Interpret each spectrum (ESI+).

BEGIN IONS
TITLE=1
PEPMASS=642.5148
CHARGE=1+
89.060 100 C4H9O2+
133.086 58 C6H13O3+
177.112 19 C8H17O4+
85.101 18 C6H13+
625.490 9 C33H69O10+
117.091 8 C6H13O2+
97.101 7 C7H13+
87.044 7 C4H7O2+
83.086 5 C6H11+
299.294 5 C19H39O2+
642.521 4 precursor
343.322 3
415.256 3
95.086 3
END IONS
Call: Tentatively CCCCCCCCCCCCCCCOCCOCCOCCOCCOCCOCCOCCOCCOCCO or a related isomer (C33H68O10, [M+NH4]+). Confidence 0.51. Observed at 11.6 min.
Chance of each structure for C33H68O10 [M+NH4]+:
  0.51 CCCCCCCCCCCCCCCOCCOCCOCCOCCOCCOCCOCCOCCOCCO
  0.49 other

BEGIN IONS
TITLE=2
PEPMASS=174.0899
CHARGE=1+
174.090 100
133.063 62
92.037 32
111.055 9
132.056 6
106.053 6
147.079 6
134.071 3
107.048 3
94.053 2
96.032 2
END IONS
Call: Low-mass fragments fit 134.071 C7H8N3+, 132.056 C7H6N3+. Observed at 11.6 min.

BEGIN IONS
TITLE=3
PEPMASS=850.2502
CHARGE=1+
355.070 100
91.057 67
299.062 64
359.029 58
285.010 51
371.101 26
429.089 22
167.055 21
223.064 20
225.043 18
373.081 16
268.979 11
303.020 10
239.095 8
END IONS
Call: Likely siloxane background ion. Confidence 0.95. Observed at 11.6 min.

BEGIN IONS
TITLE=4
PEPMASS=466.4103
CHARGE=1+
89.060 100
133.086 64
239.149 44 C10H23O6+
85.101 16 C6H13+
449.384 16 C25H53O6+
177.112 10
151.096 6 C6H15O4+
195.123 5 C8H19O5+
97.101 4 C7H13+
83.086 4
END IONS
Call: Tentatively CCCCCCCCCCCCCCCOCCOCCOCCOCCOCCO or a related isomer (C25H52O6, [M+NH4]+). Confidence 0.53. Observed at 11.6 min.
Chance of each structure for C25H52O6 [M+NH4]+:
  0.53 CCCCCCCCCCCCCCCOCCOCCOCCOCCOCCO
  0.47 other

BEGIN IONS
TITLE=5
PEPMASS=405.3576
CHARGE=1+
89.060 100
133.086 38
195.123 27 C8H19O5+
85.101 18 C6H13+
81.070 11 C6H9+
109.101 10 C8H13+
95.086 9 C7H11+
289.216 9
107.070 9 C4H11O3+
177.113 8
151.097 7 C6H15O4+
83.086 7 C6H11+
107.086 7 C8H11+
123.117 6 C9H15+
END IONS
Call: Tentatively 2-[2-[2-(2-pentadecoxyethoxy)ethoxy]ethoxy]ethanol, CCCCCCCCCCCCCCCOCCOCCOCCOCCO or a related isomer (C23H48O5, [M+H]+). Class: Organooxygen compounds. Confidence 0.65. Observed at 11.6 min.
Chance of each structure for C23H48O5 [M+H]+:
  0.65 2-[2-[2-(2-pentadecoxyethoxy)ethoxy]ethoxy]ethanol, CCCCCCCCCCCCCCCOCCOCCOCCOCCO
  0.35 other

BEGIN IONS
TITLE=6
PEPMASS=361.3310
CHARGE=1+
89.060 100
151.097 29 C6H15O4+
85.101 25 C6H13+
133.086 16
107.070 8 C4H11O3+
95.086 8 C7H11+
97.101 7 C7H13+
81.070 6 C6H9+
83.086 5 C6H11+
121.101 5 C9H13+
149.132 5 C11H17+
109.101 4 C8H13+
123.117 4
119.085 4
END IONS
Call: Likely 2-[2-(2-pentadecoxyethoxy)ethoxy]ethanol, CCCCCCCCCCCCCCCOCCOCCOCCO or a close isomer (C21H44O4, [M+H]+). Confidence 0.72. Observed at 11.6 min.
Chance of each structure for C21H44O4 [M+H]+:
  0.72 2-[2-(2-pentadecoxyethoxy)ethoxy]ethanol, CCCCCCCCCCCCCCCOCCOCCOCCO
  0.28 other

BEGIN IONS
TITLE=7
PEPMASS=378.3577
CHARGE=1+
89.060 100
151.097 76 C6H15O4+
133.086 25
85.101 16 C6H13+
361.331 14 C21H45O4+
107.071 6 C4H11O3+
83.086 3
END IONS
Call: Tentatively 2-[2-(2-pentadecoxyethoxy)ethoxy]ethanol, CCCCCCCCCCCCCCCOCCOCCOCCO or a related isomer (C21H44O4, [M+NH4]+). Confidence 0.66. Observed at 11.6 min.
Chance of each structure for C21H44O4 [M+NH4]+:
  0.66 2-[2-(2-pentadecoxyethoxy)ethoxy]ethanol, CCCCCCCCCCCCCCCOCCOCCOCCO
  0.34 other

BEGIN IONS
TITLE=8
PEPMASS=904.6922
173.154 100 C10H21O2+
115.112 63 C7H15O+
117.091 42 C6H13O2+
101.096 10 C6H13O+
175.133 8 C9H19O3+
231.196 8 C13H27O3+
115.075 5 C6H11O2+
97.101 4
END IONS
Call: Tentative composition C46H98NO15+. Confidence 0.66. Observed at 11.6 min.
Chance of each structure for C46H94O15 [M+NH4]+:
  0.43 CCCCOCC(C)OCC(C)OCC(C)OCC(C)OCC(C)OCC(C)OCC(C)OCC(C)OCC(C)OCC(C)OCC(C)OCC(C)OCC(C)OCC(C)O
  0.09 CCCCOC(C)COC(C)COC(C)COC(C)COC(C)COC(C)COC(C)COC(C)COC(C)COC(C)COC(C)COC(C)COC(C)COC(C)CO
  0.48 other

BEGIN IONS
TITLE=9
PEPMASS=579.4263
89.060 100
133.086 61
327.078 46
85.101 24 C6H13+
453.220 22
87.044 20 C4H7O2+
177.112 17
85.076 13
81.070 13 C6H9+
95.086 13 C7H11+
107.086 10 C8H11+
133.101 10 C10H13+
504.251 9
221.138 9
END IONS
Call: Tentative composition C34H59O7+. Confidence 0.57. Observed at 11.7 min.

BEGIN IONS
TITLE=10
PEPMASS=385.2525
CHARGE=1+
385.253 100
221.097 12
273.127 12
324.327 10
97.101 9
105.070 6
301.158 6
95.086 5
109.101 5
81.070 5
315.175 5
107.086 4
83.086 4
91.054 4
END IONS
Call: Low-mass fragments fit 109.101 C8H13+, 107.086 C8H11+, 105.070 C8H9+, 97.101 C7H13+, 95.086 C7H11+, 91.054 C7H7+, 83.086 C6H11+, 81.070 C6H9+. Possible markers: 91.054 (benzyl or tropylium). Observed at 11.7 min.

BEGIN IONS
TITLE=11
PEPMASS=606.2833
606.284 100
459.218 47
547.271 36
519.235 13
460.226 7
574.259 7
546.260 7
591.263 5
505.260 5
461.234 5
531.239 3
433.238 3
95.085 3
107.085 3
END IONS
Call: Mass differences fit CH4O to 574.259, C6H10O4 to 460.226. Low-mass fragments fit 107.085 C8H11+, 95.085 C7H11+. Observed at 11.8 min.

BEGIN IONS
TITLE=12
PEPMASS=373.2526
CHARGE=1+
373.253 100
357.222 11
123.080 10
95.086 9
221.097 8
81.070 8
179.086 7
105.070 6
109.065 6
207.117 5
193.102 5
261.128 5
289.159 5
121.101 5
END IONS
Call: Formula candidates: C27H33O+ (87% of fragment height). Assuming C27H33O+: main product ions: 357.222 C26H29O+, 289.159 C21H21O+, 261.128 C19H17O+, 221.097 C16H13O+, 207.117 C16H15+, 193.102 C15H13+, 179.086 C14H11+, 123.080 C8H11O+, 121.101 C9H13+, 109.065 C7H9O+, 105.070 C8H9+, 95.086 C7H11+, 81.070 C6H9+. Observed at 11.8 min.

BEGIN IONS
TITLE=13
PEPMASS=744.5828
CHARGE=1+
89.060 100 C4H9O2+
133.086 59 C6H13O3+
177.112 21 C8H17O4+
85.101 19 C6H13+
87.044 13 C4H7O2+
95.086 11 C7H11+
97.101 10 C7H13+
85.076 9
117.091 7 C6H13O2+
154.993 7
727.555 7 C38H79O12+
83.085 7 C6H11+
297.330 6
91.865 5
END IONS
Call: Tentatively CCCCCCCCCCCCCCCCOCCOCCOCCOCCOCCOCCOCCOCCOCCOCCOCCO or a related isomer (C38H78O12, [M+NH4]+). Confidence 0.60. Observed at 11.8 min.
Chance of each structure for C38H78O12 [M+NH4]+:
  0.60 CCCCCCCCCCCCCCCCOCCOCCOCCOCCOCCOCCOCCOCCOCCOCCOCCO
  0.40 other

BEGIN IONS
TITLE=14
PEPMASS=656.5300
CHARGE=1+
89.060 100
133.086 55
177.112 21
85.101 20 C6H13+
236.149 12 C10H22NO5+
97.101 11 C7H13+
95.086 8 C7H11+
639.504 8 C34H71O10+
83.086 8 C6H11+
117.091 8 C6H13O2+
313.312 5
87.044 5 C4H7O2+
107.086 5 C8H11+
123.081 4 C8H11O+
END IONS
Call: Tentatively CCCCCCCCCCCCCCCCOCCOCCOCCOCCOCCOCCOCCOCCOCCO or a related isomer (C34H70O10, [M+NH4]+). Confidence 0.66. Observed at 11.9 min.
Chance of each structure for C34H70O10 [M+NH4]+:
  0.66 CCCCCCCCCCCCCCCCOCCOCCOCCOCCOCCOCCOCCOCCOCCO
  0.34 other

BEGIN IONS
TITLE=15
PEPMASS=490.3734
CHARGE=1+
104.107 100 C5H14NO+
490.374 87 precursor
132.102 19 C6H14NO2+
86.097 4
END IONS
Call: Likely LDGCC 16:0, CCCCCCCCCCCCCCCC(=O)OCC(O)COC(OCC[N+](C)(C)C)C(=O)[O-] or a close isomer (C26H51NO7, [M+H]+). Confidence 0.84. Observed at 11.9 min.
Chance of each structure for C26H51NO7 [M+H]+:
  0.84 LDGCC 16:0, CCCCCCCCCCCCCCCC(=O)OCC(O)COC(OCC[N+](C)(C)C)C(=O)[O-]
  0.16 other

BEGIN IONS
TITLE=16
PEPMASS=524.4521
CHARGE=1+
89.060 100
133.086 52
85.101 18 C6H13+
507.426 15 C28H59O7+
177.112 14
283.176 10 C12H27O7+
97.101 6 C7H13+
83.086 5 C6H11+
313.312 5
111.117 4
117.091 4
95.086 3
107.070 3
END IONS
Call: Tentatively CCCCCCCCCCCCCCCCOCCOCCOCCOCCOCCOCCO or a related isomer (C28H58O7, [M+NH4]+). Confidence 0.57. Observed at 11.9 min.
Chance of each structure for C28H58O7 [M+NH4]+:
  0.57 CCCCCCCCCCCCCCCCOCCOCCOCCOCCOCCOCCO
  0.43 other

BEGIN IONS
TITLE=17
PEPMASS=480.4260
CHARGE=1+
89.060 100
133.086 57
463.400 26 C26H55O6+
239.149 21 C10H23O6+
85.101 17 C6H13+
177.112 13
97.101 7 C7H13+
83.086 5 C6H11+
313.311 5
151.097 4 C6H15O4+
107.070 4
END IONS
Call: Tentatively 2-[2-[2-[2-(2-hexadecoxyethoxy)ethoxy]ethoxy]ethoxy]ethanol, CCCCCCCCCCCCCCCCOCCOCCOCCOCCOCCO or a related isomer (C26H54O6, [M+NH4]+). Confidence 0.69. Observed at 11.9 min.
Chance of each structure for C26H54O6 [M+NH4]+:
  0.69 2-[2-[2-[2-(2-hexadecoxyethoxy)ethoxy]ethoxy]ethoxy]ethanol, CCCCCCCCCCCCCCCCOCCOCCOCCOCCOCCO
  0.31 other

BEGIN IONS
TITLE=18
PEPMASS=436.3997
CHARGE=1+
89.060 100
133.086 46
195.123 41 C8H19O5+
419.373 36 C24H51O5+
85.101 16 C6H13+
177.112 9
107.070 8 C4H11O3+
151.097 7 C6H15O4+
97.101 5 C7H13+
83.086 3
END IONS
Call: Likely 2-[2-[2-(2-hexadecoxyethoxy)ethoxy]ethoxy]ethanol, CCCCCCCCCCCCCCCCOCCOCCOCCOCCO or a close isomer (C24H50O5, [M+NH4]+). Class: Organooxygen compounds. Confidence 0.73. Observed at 11.9 min.
Chance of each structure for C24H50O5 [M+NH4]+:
  0.73 2-[2-[2-(2-hexadecoxyethoxy)ethoxy]ethoxy]ethanol, CCCCCCCCCCCCCCCCOCCOCCOCCOCCO
  0.27 other

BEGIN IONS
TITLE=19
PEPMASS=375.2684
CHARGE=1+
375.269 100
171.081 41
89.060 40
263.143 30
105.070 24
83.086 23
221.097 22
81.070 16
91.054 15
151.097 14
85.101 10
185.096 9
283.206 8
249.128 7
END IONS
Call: Low-mass fragments fit 151.097 C6H15O4+, 105.070 C8H9+, 91.054 C7H7+, 89.060 C4H9O2+, 85.101 C6H13+, 83.086 C6H11+, 81.070 C6H9+. Possible markers: 91.054 (benzyl or tropylium), 89.060 (polyethylene glycol unit). Observed at 11.9 min.

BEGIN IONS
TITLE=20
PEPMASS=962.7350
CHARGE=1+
173.154 100 C10H21O2+
115.112 69 C7H15O+
117.091 49 C6H13O2+
231.196 9 C13H27O3+
101.096 9 C6H13O+
175.133 7 C9H19O3+
757.356 7
697.360 6
715.835 6
397.924 5
447.349 5
268.977 5 C6H5O12+
362.078 5
393.899 5
END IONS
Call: Tentative composition C49H104NO16+. Confidence 0.50. Observed at 11.9 min.
Chance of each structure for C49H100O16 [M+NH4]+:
  0.13 CCCCOCC(C)OCC(C)OCC(C)OCC(C)OCC(C)OCC(C)OCC(C)OCC(C)OCC(C)OCC(C)OCC(C)OCC(C)OCC(C)OCC(C)OCC(C)O (in silico)
  0.87 other

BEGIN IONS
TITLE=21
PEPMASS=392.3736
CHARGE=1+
89.060 100
151.097 70 C6H15O4+
149.024 39
133.086 23
150.027 20
375.347 17 C22H47O4+
85.101 14 C6H13+
107.070 6 C4H11O3+
111.117 4
168.037 3
83.086 3
END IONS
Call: Tentatively 2-[2-(2-hexadecoxyethoxy)ethoxy]ethanol, CCCCCCCCCCCCCCCCOCCOCCOCCO or a related isomer (C22H46O4, [M+NH4]+). Confidence 0.70. Observed at 11.9 min.
Chance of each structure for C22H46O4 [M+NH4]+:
  0.70 2-[2-(2-hexadecoxyethoxy)ethoxy]ethanol, CCCCCCCCCCCCCCCCOCCOCCOCCO
  0.30 other

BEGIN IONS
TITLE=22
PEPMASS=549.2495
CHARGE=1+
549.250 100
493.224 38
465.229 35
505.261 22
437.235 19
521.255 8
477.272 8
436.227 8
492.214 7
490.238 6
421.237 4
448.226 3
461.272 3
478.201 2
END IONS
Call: Mass differences fit CO to 521.255, CO2 to 505.261. Observed at 11.9 min.

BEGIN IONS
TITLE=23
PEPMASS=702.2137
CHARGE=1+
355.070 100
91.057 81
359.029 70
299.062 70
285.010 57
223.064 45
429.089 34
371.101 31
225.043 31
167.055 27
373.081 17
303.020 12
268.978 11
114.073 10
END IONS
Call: Likely siloxane background ion. Confidence 0.95. Observed at 12.0 min.

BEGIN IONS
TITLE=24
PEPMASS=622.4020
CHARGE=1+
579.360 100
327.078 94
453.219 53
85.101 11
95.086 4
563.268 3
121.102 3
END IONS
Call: Formula candidates: C38H57NO4P+ (77% of fragment height). Low-mass fragments fit 85.101 C6H13+. Observed at 12.0 min.

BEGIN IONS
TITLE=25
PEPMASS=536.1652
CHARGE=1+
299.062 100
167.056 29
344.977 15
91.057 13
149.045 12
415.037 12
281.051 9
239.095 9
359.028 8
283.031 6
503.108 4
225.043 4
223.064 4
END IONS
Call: Likely siloxane background ion. Confidence 0.95. Observed at 12.0 min.

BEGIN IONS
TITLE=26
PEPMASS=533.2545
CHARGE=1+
533.255 100 precursor
505.260 26 C32H33N4O2+
461.270 10 C31H33N4+
477.227 7 C30H29N4O2+
476.223 5 C32H30NO3+
432.233 2 C31H30NO+
446.249 2 C32H32NO+
95.086 2 C7H11+
431.223 1 C29H27N4+
475.211 1
445.237 1
109.101 1 C8H13+
123.117 1 C9H15+
97.102 1 C7H13+
END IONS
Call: C33H33N4O3+; most likely C33H32N4O3 as [M+H]+. No structure assigned. Confidence 0.75. Observed at 12.0 min.

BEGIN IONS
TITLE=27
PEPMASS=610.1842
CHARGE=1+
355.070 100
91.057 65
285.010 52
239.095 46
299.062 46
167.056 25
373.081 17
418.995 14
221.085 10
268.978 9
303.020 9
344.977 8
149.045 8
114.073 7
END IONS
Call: Likely siloxane background ion. Confidence 0.95. Observed at 12.1 min.

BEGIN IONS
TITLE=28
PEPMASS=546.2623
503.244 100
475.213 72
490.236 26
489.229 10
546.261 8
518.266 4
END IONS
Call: Formula candidates: C29H41NO7P+ (100% of fragment height). Observed at 12.1 min.

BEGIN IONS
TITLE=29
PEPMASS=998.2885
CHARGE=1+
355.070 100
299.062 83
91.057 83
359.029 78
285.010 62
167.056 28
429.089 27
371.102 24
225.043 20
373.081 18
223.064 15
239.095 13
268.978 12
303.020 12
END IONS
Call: Likely siloxane background ion. Confidence 0.95. Observed at 12.2 min.

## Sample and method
Source given for the study: environmental samples
Mass spectrometer: Q Exactive
Study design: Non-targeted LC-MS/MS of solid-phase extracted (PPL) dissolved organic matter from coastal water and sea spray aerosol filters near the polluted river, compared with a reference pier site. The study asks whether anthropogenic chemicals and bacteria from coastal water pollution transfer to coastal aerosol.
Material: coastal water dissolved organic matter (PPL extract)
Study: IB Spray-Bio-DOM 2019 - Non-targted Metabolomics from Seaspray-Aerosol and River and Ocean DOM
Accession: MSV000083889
